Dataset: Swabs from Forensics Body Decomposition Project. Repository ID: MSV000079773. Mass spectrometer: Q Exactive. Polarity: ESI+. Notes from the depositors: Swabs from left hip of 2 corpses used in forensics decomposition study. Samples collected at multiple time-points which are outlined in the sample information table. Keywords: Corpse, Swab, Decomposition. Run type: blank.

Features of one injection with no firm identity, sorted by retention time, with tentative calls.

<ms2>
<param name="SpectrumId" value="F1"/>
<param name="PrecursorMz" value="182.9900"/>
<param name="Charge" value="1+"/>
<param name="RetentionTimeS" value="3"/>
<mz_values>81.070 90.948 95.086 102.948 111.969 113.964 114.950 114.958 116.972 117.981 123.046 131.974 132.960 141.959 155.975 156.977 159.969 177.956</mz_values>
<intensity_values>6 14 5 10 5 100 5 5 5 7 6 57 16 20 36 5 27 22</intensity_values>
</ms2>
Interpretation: Reads as inorganic or metal-containing ion.

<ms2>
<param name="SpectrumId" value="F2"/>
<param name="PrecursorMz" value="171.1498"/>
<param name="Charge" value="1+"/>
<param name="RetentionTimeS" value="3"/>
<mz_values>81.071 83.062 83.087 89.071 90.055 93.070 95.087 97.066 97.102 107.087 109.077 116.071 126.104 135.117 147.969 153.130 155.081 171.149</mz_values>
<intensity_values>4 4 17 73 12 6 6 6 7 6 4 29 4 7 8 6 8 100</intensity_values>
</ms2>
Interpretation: Best ion formula, uncertain: C9H19N2O+.

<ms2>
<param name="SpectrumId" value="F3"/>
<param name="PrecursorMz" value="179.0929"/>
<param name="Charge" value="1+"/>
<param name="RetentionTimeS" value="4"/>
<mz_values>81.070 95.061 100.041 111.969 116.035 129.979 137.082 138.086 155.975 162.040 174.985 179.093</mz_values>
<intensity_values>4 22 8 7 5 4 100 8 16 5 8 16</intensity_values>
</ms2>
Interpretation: Neutral losses: C2H2O to 137.082. Best ion formula, uncertain: C8H11N4O+.

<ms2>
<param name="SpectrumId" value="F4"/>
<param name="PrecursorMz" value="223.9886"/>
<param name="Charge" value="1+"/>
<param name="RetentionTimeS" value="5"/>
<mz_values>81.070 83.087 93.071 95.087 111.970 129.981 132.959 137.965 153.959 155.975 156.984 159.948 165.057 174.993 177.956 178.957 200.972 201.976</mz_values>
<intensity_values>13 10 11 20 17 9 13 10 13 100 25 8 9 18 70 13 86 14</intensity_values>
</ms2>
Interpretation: Reads as inorganic or metal-containing ion.

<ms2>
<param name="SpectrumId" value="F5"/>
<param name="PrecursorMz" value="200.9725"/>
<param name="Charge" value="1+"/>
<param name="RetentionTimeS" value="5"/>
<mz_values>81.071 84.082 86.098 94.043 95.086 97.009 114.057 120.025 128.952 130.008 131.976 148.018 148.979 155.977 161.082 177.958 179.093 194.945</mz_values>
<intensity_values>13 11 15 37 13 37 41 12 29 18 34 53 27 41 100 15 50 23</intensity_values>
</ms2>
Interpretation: Reads as inorganic or metal-containing ion. This scan alone may not settle the call.

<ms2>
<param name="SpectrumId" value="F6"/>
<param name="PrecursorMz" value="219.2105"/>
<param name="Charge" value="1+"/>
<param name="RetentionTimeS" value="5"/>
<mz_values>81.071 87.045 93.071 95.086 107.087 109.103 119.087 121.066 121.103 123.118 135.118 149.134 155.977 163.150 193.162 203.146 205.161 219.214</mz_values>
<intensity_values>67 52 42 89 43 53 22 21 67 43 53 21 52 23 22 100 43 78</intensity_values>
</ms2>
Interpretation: Neutral losses: C4H8 to 163.150. Composition C16H27+; not identified further.

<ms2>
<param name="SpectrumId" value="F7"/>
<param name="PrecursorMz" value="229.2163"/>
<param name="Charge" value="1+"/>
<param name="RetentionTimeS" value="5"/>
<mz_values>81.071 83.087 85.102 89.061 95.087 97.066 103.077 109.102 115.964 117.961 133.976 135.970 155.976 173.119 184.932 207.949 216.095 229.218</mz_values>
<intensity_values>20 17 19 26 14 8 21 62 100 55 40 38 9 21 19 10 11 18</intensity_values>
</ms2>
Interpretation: Ion C14H29O2+, likely [M+H]+ of C14H28O2; structure open.

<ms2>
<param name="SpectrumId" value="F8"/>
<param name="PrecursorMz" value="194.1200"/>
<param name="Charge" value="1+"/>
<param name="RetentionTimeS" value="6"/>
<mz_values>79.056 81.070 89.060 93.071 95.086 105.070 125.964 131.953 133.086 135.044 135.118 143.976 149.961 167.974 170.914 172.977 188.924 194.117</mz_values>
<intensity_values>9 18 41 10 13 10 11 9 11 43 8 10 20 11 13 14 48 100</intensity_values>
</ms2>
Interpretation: Best ion formula, uncertain: C11H16NO2+.

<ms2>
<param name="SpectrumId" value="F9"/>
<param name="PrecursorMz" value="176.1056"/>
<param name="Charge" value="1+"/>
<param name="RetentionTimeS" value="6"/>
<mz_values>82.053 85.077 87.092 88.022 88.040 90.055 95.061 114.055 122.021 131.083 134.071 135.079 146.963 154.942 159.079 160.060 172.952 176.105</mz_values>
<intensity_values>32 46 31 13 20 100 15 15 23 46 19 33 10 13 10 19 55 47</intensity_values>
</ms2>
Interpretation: Neutral losses: NH3 to 159.079. Best ion formula, uncertain: C11H14NO+. The call may need more than this one scan. Some main peaks are unassigned, so the spectrum may be mixed.

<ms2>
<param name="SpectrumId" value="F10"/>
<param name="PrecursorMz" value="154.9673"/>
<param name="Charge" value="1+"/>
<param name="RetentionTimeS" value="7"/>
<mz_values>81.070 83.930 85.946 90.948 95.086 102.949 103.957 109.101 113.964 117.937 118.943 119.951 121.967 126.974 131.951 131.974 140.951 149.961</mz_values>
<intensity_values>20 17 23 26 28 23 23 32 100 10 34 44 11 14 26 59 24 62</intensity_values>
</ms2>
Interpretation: Reads as inorganic or metal-containing ion.

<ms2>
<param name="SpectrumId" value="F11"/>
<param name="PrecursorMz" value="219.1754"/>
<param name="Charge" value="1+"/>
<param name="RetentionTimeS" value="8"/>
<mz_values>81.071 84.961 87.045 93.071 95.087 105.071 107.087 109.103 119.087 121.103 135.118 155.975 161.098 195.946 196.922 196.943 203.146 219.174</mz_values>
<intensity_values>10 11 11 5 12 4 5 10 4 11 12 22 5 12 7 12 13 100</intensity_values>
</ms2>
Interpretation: Best ion formula, uncertain: C15H23O+.

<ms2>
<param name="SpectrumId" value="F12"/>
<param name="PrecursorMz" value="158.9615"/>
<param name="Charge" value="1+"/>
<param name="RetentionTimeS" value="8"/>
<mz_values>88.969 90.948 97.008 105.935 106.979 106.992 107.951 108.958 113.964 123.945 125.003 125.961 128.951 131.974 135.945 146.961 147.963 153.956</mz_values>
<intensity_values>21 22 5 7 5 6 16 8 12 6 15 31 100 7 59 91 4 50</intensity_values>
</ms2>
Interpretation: Reads as inorganic or metal-containing ion.

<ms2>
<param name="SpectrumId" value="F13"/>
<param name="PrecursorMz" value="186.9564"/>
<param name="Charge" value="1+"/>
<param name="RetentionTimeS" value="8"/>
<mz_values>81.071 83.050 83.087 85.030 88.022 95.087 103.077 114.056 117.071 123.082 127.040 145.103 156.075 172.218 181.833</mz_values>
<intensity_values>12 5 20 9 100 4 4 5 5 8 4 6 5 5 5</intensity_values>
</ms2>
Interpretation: Reads as inorganic or metal-containing ion. This scan alone may not settle the call.

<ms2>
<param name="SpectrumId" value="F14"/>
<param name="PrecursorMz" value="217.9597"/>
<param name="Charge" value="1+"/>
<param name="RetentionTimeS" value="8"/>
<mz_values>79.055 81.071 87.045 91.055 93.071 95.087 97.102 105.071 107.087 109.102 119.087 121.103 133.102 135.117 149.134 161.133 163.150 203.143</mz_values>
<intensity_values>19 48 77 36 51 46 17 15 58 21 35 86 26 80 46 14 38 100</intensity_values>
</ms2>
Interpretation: No formula scored well. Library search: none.

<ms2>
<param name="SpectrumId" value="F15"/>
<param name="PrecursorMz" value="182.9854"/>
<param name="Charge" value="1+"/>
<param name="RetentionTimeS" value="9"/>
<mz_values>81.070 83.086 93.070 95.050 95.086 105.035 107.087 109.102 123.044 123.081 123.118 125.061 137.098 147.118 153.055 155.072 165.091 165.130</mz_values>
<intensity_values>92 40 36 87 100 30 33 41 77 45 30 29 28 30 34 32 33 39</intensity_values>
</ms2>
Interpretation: Reads as inorganic or metal-containing ion. This scan alone may not settle the call.

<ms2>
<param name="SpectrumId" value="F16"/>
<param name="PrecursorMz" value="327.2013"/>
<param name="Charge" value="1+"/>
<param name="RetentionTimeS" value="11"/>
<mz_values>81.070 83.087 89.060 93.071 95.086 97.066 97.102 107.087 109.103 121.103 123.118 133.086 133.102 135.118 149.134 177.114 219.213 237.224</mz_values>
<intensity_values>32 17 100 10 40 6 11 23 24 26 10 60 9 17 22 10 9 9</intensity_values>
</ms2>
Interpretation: Likely heptaethylene glycol, OCCOCCOCCOCCOCCOCCOCCO (C14H30O8, [M+H]+).
Chance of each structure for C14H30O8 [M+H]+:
heptaethylene glycol, OCCOCCOCCOCCOCCOCCOCCO (0.80)
none of these (0.20)

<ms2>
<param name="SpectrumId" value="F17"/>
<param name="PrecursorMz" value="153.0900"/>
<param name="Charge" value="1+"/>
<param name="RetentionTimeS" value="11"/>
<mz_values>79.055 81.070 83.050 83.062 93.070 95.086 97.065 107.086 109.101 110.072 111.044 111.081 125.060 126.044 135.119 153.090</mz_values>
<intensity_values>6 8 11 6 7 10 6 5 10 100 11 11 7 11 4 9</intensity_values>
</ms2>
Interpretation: Neutral losses: C2H2O to 111.081, C3H6 to 111.044, CO2 to 109.101. Best ion formula, uncertain: C9H13O2+.

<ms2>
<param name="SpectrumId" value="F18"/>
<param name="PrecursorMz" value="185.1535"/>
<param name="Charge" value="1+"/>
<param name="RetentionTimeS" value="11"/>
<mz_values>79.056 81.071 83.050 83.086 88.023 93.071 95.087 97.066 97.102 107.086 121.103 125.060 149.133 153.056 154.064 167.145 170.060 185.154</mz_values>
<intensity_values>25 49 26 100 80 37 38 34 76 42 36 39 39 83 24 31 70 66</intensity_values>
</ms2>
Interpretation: Neutral losses: 2 H2O to 149.133. Ion C11H21O2+, likely [M+H]+ of C11H20O2; structure open.

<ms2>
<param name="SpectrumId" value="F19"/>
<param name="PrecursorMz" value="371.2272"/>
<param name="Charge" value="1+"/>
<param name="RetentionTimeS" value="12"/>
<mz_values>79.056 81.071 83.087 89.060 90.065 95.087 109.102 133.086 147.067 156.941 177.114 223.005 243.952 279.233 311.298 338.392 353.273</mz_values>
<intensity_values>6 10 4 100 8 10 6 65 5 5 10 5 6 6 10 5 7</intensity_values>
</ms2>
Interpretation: [M+H]+ of C16H34O9; probably Octaethylene glycol, OCCOCCOCCOCCOCCOCCOCCOCCO or a near isomer. Likely class: Organooxygen compounds.
Chance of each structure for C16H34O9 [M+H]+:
Octaethylene glycol, OCCOCCOCCOCCOCCOCCOCCOCCO (0.44)
none of these (0.56)

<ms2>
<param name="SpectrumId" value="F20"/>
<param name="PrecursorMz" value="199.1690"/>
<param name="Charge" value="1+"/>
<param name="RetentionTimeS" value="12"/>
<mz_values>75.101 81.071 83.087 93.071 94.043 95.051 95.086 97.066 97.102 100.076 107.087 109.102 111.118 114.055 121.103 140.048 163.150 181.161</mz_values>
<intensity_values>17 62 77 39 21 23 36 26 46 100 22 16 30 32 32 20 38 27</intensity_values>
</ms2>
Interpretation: Composition C12H23O2+; not identified further.

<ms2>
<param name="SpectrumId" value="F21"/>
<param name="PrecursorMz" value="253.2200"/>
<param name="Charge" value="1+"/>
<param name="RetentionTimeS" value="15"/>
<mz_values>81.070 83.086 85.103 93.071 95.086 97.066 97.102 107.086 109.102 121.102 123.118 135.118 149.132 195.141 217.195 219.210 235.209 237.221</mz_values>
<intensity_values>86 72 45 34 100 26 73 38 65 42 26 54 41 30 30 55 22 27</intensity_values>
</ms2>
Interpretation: No formula scored well. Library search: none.

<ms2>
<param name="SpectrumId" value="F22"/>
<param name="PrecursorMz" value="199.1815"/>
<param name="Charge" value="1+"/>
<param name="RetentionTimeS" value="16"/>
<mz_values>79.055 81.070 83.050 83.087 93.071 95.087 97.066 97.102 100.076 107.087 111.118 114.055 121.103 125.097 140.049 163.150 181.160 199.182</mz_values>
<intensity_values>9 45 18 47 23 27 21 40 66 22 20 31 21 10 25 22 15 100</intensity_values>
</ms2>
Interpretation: Best ion formula, uncertain: C11H23N2O+. The call may need more than this one scan.

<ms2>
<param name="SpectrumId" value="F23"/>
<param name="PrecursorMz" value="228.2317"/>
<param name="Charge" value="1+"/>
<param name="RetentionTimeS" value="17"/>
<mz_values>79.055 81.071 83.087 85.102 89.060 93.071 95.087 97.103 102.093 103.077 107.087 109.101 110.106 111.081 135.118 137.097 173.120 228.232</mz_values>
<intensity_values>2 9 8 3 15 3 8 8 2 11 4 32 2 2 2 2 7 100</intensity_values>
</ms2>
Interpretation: Best ion formula, uncertain: C14H30NO+.

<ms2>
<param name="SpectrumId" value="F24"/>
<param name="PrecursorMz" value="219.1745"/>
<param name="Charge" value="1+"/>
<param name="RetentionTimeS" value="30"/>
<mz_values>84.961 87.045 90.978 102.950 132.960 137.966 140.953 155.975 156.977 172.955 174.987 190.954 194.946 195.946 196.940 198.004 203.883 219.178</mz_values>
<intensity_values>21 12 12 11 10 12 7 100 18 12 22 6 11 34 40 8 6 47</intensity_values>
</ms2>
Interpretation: Best ion formula, uncertain: C15H23O+. This scan alone may not settle the call. Some main peaks are unassigned, so the spectrum may be mixed.

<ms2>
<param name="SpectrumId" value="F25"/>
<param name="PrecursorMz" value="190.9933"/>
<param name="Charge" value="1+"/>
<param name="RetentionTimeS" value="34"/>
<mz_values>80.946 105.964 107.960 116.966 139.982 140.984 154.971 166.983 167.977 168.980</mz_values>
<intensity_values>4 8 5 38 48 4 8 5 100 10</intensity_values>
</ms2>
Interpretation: Reads as inorganic or metal-containing ion.
